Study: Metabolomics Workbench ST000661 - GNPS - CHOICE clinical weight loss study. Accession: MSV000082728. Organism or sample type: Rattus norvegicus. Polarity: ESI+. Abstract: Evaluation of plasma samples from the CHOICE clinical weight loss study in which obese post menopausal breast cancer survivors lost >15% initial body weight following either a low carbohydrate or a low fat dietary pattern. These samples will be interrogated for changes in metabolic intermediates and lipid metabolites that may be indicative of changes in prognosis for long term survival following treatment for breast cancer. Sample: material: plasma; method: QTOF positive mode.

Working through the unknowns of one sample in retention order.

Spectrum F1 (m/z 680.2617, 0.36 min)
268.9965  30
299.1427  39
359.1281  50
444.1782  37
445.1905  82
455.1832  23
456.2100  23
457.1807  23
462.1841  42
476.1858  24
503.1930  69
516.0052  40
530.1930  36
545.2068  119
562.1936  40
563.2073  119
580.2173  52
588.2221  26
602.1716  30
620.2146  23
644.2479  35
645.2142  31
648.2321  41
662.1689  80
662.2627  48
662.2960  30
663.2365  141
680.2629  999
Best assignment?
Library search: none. No formula scored well. Mass differences fit NH3 to 663.2365, CH4O to 648.2321.

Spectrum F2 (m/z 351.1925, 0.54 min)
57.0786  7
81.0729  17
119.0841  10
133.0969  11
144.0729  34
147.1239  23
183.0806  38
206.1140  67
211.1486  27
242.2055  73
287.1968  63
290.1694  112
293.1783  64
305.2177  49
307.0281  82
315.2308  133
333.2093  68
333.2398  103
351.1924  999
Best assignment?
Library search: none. No formula scored well. By mass alone: 147.1239 C5H15N4O+, 133.0969 C5H13N2O2+.

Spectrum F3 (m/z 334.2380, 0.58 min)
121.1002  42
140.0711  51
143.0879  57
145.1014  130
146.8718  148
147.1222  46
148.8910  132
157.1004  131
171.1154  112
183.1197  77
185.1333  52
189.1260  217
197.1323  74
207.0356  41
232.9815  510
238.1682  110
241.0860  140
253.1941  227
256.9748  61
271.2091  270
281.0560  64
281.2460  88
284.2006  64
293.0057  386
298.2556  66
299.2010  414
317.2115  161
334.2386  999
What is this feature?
Likely formula C20H28O3 ([M+NH4]+, ion C20H32NO3+).
